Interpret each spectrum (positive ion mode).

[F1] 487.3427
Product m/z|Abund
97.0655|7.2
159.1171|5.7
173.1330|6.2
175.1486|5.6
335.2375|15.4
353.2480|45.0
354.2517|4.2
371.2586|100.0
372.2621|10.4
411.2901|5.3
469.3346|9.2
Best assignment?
C30H47O5+; most likely C30H46O5 as [M+H]+. No structure assigned. RT 15.5 min.
Annotated peaks: 469.3346 = C30H45O4+ | 411.2901 = C27H39O3+ | 371.2586 = C24H35O3+ | 353.2480 = C24H33O2+ | 175.1486 = C13H19+ | 173.1330 = C13H17+ | 159.1171 = C12H15+ | 97.0655 = C6H9O+

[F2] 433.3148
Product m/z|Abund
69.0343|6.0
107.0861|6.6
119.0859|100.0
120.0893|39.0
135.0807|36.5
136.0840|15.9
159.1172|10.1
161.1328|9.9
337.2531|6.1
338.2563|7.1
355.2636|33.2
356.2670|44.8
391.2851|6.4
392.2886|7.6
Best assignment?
Ion formula C26H42NO4+; adduct and structure open. What was isolated is the M+1 isotope of that ion. RT 15.5 min.

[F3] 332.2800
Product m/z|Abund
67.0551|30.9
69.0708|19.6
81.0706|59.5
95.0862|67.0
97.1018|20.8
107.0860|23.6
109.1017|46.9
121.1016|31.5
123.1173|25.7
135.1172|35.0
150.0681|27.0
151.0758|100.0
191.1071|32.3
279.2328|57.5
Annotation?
C18H38NO4+; most likely C18H34O4 as [M+NH4]+. No structure assigned. RT 15.7 min.
Annotated peaks: 279.2328 = C18H31O2+ | 151.0758 = C9H11O2+ | 135.1172 = C10H15+ | 123.1173 = C9H15+ | 121.1016 = C9H13+ | 109.1017 = C8H13+ | 107.0860 = C8H11+ | 97.1018 = C7H13+ | 95.0862 = C7H11+ | 81.0706 = C6H9+ | 69.0708 = C5H9+ | 67.0551 = C5H7+

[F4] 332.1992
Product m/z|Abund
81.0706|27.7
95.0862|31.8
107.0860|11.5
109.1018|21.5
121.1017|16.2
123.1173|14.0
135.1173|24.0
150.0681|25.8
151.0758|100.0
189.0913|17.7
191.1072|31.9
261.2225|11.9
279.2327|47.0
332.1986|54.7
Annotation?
By mass alone: 135.1173 C10H15+, 123.1173 C9H15+, 121.1017 C9H13+, 109.1018 C8H13+, 107.0860 C8H11+, 95.0862 C7H11+, 81.0706 C6H9+. No formula scored well. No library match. RT 15.7 min.

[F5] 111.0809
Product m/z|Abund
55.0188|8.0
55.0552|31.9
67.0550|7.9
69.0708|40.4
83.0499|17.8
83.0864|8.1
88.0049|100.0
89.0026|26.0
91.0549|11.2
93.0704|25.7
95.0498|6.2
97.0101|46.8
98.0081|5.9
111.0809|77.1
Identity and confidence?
Ion formula C7H11O+; adduct and structure open. RT 15.7 min.

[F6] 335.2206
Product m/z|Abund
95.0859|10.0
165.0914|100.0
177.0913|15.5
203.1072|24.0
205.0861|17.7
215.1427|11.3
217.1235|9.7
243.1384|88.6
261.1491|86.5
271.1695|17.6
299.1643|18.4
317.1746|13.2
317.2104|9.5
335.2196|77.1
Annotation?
Candidate ion formulas, none certain: C20H31O4+ 0.72. If right, neutral C20H30O4, [M+H]+. If C20H31O4+: assigned ions: 271.1695 C18H23O2+, 261.1491 C16H21O3+, 217.1235 C14H17O2+, 215.1427 C15H19O+, 205.0861 C12H13O3+, 203.1072 C13H15O2+, 177.0913 C11H13O2+, 165.0914 C10H13O2+, 95.0859 C7H11+. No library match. RT 15.6 min.

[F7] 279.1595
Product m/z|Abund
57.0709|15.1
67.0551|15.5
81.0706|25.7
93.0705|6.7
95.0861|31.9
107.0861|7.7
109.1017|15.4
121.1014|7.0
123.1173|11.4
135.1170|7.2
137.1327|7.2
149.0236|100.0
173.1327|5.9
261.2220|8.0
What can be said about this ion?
Tentatively Dibutyl phthalate, CCCCOC(=O)c1ccccc1C(=O)OCCCC or a related isomer (C16H22O4, [M+H]+). Likely class: Benzene and substituted derivatives. RT 15.6 min.
Annotated peaks: 173.1327 = C13H17+ | 149.0236 = C8H5O3+ | 137.1327 = C10H17+ | 135.1170 = C10H15+ | 123.1173 = C9H15+ | 121.1014 = C9H13+ | 109.1017 = C8H13+ | 107.0861 = C8H11+ | 95.0861 = C7H11+ | 93.0705 = C7H9+ | 81.0706 = C6H9+ | 67.0551 = C5H7+ | 57.0709 = C4H9+
Chance of each structure for C16H22O4 [M+H]+: Dibutyl phthalate, CCCCOC(=O)c1ccccc1C(=O)OCCCC, p=0.65 | Diisobutyl phthalate, CC(C)COC(=O)c1ccccc1C(=O)OCC(C)C, p=0.06 | none of these, p=0.29

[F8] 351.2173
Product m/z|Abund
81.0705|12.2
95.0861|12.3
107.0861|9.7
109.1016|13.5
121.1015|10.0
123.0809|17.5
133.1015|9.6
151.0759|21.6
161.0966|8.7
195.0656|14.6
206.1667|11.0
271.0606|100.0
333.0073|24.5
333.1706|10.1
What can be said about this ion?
Ion formula C20H31O5+; adduct and structure open. Much of the strong signal is not assigned to this ion. RT 15.8 min.

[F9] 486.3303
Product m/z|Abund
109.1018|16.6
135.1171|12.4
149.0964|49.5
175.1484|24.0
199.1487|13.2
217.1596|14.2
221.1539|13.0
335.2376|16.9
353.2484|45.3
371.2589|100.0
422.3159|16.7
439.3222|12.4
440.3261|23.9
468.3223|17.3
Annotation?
C30H45O5+; most likely C30H44O5 as [M+H]+. No structure assigned. What was isolated is the M+1 isotope of that ion. RT 15.7 min.

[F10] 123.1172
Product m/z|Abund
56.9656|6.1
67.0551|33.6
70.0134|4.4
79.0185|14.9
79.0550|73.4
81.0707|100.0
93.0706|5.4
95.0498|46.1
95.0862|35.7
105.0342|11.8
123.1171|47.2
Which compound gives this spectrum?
Ion formula C9H15+; adduct and structure open. This scan alone may not settle the call. RT 15.7 min.
Annotated peaks: 123.1171 = C9H15+ precursor | 95.0862 = C7H11+ | 93.0706 = C7H9+ | 81.0707 = C6H9+ | 79.0550 = C6H7+ | 67.0551 = C5H7+

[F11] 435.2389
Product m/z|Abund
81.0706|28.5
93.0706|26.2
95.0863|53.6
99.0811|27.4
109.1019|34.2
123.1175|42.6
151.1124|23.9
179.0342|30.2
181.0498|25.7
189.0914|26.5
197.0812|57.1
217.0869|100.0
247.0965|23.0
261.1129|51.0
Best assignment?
Best ion formula, uncertain: C24H35O7+. RT 15.7 min.
Annotated peaks: 261.1129 = C15H17O4+ | 247.0965 = C14H15O4+ | 217.0869 = C13H13O3+ | 197.0812 = C10H13O4+ | 189.0914 = C12H13O2+ | 181.0498 = C9H9O4+ | 179.0342 = C9H7O4+ | 151.1124 = C10H15O+ | 123.1175 = C9H15+ | 109.1019 = C8H13+ | 99.0811 = C6H11O+ | 95.0863 = C7H11+ | 93.0706 = C7H9+ | 81.0706 = C6H9+

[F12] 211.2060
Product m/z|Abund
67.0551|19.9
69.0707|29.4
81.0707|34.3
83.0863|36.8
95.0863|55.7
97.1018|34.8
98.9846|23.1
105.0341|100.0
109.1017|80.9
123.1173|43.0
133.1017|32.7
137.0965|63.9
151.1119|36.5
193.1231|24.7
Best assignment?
C14H27O+; most likely C14H26O as [M+H]+. No structure assigned. RT 15.7 min.
Annotated peaks: 123.1173 = C9H15+ | 109.1017 = C8H13+ | 97.1018 = C7H13+ | 95.0863 = C7H11+ | 83.0863 = C6H11+ | 81.0707 = C6H9+ | 69.0707 = C5H9+ | 67.0551 = C5H7+

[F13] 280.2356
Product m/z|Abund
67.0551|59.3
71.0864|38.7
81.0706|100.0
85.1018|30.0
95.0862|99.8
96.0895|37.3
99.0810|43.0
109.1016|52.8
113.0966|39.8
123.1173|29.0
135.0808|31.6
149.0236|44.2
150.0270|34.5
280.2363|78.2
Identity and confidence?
Best ion formula, uncertain: C18H31O2+. What was isolated is the M+1 isotope of that ion. RT 15.5 min.

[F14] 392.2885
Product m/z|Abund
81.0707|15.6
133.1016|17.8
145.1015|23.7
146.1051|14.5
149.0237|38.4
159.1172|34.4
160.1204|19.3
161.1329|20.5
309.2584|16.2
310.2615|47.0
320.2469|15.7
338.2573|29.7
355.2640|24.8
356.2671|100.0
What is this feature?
Ion formula C24H39O4+; adduct and structure open. Likely class: Steroids and steroid derivatives. What was isolated is the M+1 isotope of that ion. RT 15.6 min.

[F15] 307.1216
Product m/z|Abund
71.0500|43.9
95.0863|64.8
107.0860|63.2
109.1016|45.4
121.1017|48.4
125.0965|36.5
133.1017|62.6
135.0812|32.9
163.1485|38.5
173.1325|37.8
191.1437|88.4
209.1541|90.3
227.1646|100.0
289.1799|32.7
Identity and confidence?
Mass differences fit SO3 to 227.1646. By mass alone: 173.1325 C13H17+, 163.1485 C12H19+, 135.0812 C9H11O+, 133.1017 C10H13+, 121.1017 C9H13+, 109.1016 C8H13+, 107.0860 C8H11+, 95.0863 C7H11+, 71.0500 C4H7O+. Candidate ion formulas, none certain: C13H23O6S+ 0.20. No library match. RT 15.9 min.

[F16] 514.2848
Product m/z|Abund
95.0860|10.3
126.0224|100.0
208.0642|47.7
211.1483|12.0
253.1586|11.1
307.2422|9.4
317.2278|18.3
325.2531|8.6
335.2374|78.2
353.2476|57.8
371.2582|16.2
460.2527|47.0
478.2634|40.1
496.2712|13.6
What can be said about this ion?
[M+H]+ of C26H43NO7S; best candidate, uncertain: 7-oxo-taurodeoxycholate, CC(CCC(=O)NCCS(=O)(=O)O)C1CCC2C3C(=O)CC4CC(O)CCC4(C)C3CC(O)C12C. Likely class: Steroids and steroid derivatives. RT 15.8 min.
Annotated peaks: 478.2634 = C26H40NO5S+ | 460.2527 = C26H38NO4S+ | 371.2582 = C24H35O3+ | 353.2476 = C24H33O2+ | 335.2374 = C24H31O+ | 325.2531 = C23H33O+ | 317.2278 = C24H29+ | 307.2422 = C23H31+ | 253.1586 = C18H21O+ | 211.1483 = C16H19+ | 208.0642 = C7H14NO4S+ | 126.0224 = C2H8NO3S+ | 95.0860 = C7H11+
Chance of each structure for C26H43NO7S [M+H]+: 7-oxo-taurodeoxycholate, CC(CCC(=O)NCCS(=O)(=O)O)C1CCC2C3C(=O)CC4CC(O)CCC4(C)C3CC(O)C12C, p=0.52 | none of these, p=0.48

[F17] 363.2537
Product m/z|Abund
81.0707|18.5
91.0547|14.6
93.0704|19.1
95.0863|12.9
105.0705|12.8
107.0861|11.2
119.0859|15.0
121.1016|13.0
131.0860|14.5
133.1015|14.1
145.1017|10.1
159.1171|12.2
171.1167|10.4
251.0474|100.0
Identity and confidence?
C22H35O4+; most likely C22H34O4 as [M+H]+. No structure assigned. RT 15.8 min.
Annotated peaks: 171.1167 = C13H15+ | 159.1171 = C12H15+ | 145.1017 = C11H13+ | 133.1015 = C10H13+ | 131.0860 = C10H11+ | 121.1016 = C9H13+ | 119.0859 = C9H11+ | 107.0861 = C8H11+ | 105.0705 = C8H9+ | 95.0863 = C7H11+ | 93.0704 = C7H9+ | 91.0547 = C7H7+ | 81.0707 = C6H9+

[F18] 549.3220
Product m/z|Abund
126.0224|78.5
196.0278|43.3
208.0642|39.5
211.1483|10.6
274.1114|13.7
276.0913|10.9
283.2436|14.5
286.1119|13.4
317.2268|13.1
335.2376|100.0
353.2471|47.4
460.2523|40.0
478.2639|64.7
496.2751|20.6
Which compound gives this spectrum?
Best ion formula, uncertain: C26H49N2O8S+. This ion alone may not settle the call. RT 15.8 min.
Annotated peaks: 496.2751 = C26H42NO6S+ | 478.2639 = C26H40NO5S+ | 460.2523 = C26H38NO4S+ | 317.2268 = C16H33N2O2S+ | 286.1119 = C13H20NO4S+ | 283.2436 = C21H31+ | 276.0913 = C11H18NO5S+ | 274.1114 = C12H20NO4S+ | 211.1483 = C16H19+ | 208.0642 = C7H14NO4S+ | 196.0278 = C5H10NO5S+ | 126.0224 = C2H8NO3S+

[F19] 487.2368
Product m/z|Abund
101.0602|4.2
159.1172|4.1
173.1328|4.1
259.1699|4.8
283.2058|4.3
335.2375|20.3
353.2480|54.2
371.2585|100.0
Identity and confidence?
Best ion formula, uncertain: C24H39O8S+. RT 15.6 min.

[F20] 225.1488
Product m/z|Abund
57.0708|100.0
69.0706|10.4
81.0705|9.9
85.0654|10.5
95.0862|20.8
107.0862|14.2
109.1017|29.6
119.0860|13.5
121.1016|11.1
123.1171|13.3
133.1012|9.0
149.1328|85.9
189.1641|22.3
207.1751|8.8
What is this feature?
C13H21O3+; most likely C13H20O3 as [M+H]+. No structure assigned. RT 15.5 min.
Annotated peaks: 149.1328 = C11H17+ | 133.1012 = C10H13+ | 123.1171 = C9H15+ | 121.1016 = C9H13+ | 119.0860 = C9H11+ | 109.1017 = C8H13+ | 107.0862 = C8H11+ | 95.0862 = C7H11+ | 85.0654 = C5H9O+ | 81.0705 = C6H9+ | 69.0706 = C5H9+ | 57.0708 = C4H9+

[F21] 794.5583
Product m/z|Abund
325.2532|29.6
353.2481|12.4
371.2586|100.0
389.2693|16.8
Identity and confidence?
[2M+NH4]+ of C24H36O4; best candidate, uncertain: 3,12-Diketocholanic acid, CC(CCC(=O)O)C1CCC2C3CCC4CC(=O)CCC4(C)C3CC(=O)C12C. Likely class: Steroids and steroid derivatives. This ion alone may not settle the call. RT 15.5 min.
Annotated peaks: 389.2693 = C24H37O4+ | 371.2586 = C24H35O3+ | 353.2481 = C24H33O2+ | 325.2532 = C23H33O+

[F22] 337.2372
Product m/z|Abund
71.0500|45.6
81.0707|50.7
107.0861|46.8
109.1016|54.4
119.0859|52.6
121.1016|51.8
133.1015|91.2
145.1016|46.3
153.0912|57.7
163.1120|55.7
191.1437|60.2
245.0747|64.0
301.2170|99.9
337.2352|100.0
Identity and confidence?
Mass differences fit 2 H2O to 301.2170. By mass alone: 145.1016 C11H13+, 133.1015 C10H13+, 121.1016 C9H13+, 119.0859 C9H11+, 109.1016 C8H13+, 107.0861 C8H11+, 81.0707 C6H9+, 71.0500 C4H7O+. No formula scored well. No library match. RT 15.6 min.

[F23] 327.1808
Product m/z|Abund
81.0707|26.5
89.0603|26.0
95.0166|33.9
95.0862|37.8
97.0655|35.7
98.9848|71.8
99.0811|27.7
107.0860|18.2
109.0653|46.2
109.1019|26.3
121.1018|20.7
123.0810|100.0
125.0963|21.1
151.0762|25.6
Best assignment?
By mass alone: 121.1018 C9H13+, 109.1019 C8H13+, 107.0860 C8H11+, 99.0811 C6H11O+, 97.0655 C6H9O+, 95.0862 C7H11+, 89.0603 C4H9O2+, 81.0707 C6H9+. Commonly read as 89.0603 (polyethylene glycol unit), though other structures fit. No formula scored well. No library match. RT 15.7 min.

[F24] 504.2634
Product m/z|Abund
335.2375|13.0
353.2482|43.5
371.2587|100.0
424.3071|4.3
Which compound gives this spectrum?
Best ion formula, uncertain: C24H42NO8S+. RT 15.6 min.

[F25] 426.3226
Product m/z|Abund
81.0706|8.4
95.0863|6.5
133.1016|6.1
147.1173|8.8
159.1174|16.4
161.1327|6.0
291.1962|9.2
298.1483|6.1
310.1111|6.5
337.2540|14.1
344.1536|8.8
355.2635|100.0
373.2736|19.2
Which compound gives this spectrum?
[M+NH4]+ of C24H40O5, probably Muricholic acid, CC(CCC(=O)O)C1CCC2C3C(O)C(O)C4CC(O)CCC4(C)C3CCC12C. Likely class: Steroids and steroid derivatives. RT 15.8 min.
Annotated peaks: 373.2736 = C24H37O3+ | 355.2635 = C24H35O2+ | 337.2540 = C24H33O+ | 161.1327 = C12H17+ | 159.1174 = C12H15+ | 147.1173 = C11H15+ | 133.1016 = C10H13+ | 95.0863 = C7H11+ | 81.0706 = C6H9+
Chance of each structure for C24H40O5 [M+NH4]+: Muricholic acid, CC(CCC(=O)O)C1CCC2C3C(O)C(O)C4CC(O)CCC4(C)C3CCC12C, p=0.70 | CC(CCC(=O)O)C1CCC2C3C(O)CC4CC(O)CCC4(C)C3C(O)CC12C, p=0.05 | none of these, p=0.25

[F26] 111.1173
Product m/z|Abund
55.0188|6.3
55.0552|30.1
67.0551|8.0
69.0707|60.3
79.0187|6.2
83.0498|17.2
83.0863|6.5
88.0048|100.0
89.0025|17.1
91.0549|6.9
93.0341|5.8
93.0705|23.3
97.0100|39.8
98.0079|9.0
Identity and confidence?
Ion formula C8H15+; adduct and structure open. RT 15.9 min.

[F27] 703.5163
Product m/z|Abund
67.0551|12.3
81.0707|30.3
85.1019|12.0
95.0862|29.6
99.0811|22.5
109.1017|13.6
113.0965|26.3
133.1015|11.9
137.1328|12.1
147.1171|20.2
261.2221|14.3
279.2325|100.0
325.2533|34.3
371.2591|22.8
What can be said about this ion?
Candidate ion formulas, none certain: C42H71O8+ 0.63. If right, neutral C42H70O8, [M+H]+. If C42H71O8+: fragment formulas: 371.2591 C24H35O3+, 325.2533 C23H33O+, 279.2325 C18H31O2+, 261.2221 C18H29O+, 147.1171 C11H15+, 137.1328 C10H17+, 133.1015 C10H13+, 113.0965 C7H13O+, 109.1017 C8H13+, 99.0811 C6H11O+, 95.0862 C7H11+, 85.1019 C6H13+, 81.0707 C6H9+, 67.0551 C5H7+. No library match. RT 15.5 min.

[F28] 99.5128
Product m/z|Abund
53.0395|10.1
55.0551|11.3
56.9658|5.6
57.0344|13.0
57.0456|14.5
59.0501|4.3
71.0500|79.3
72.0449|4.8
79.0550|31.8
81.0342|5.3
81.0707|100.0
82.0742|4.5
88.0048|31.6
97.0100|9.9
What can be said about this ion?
No formula scored well. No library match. RT 15.7 min.

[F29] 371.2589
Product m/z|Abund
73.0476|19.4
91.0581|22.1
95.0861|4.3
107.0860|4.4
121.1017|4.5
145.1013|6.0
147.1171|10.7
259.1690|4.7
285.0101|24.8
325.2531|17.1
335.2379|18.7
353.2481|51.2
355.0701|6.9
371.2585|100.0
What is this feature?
C24H35O3+; most likely C24H38O5 as [M+H-2H2O]+. No structure assigned. Likely class: Steroids and steroid derivatives. This scan alone may not settle the call. RT 15.6 min.
Annotated peaks: 371.2585 = C24H35O3+ precursor | 353.2481 = C24H33O2+ | 335.2379 = C24H31O+ | 325.2531 = C23H33O+ | 259.1690 = C17H23O2+ | 147.1171 = C11H15+ | 145.1013 = C11H13+ | 121.1017 = C9H13+ | 107.0860 = C8H11+ | 95.0861 = C7H11+

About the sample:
Organism or sample type: Mus musculus
Instrument: Q-Exactive
Study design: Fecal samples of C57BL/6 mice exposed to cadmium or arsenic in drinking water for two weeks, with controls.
This injection: time: 2 weeks exposure; medium: drinking water; method: nanoLC Q-Exactive positive DDA; material: feces; strain: C57BL/6
Project: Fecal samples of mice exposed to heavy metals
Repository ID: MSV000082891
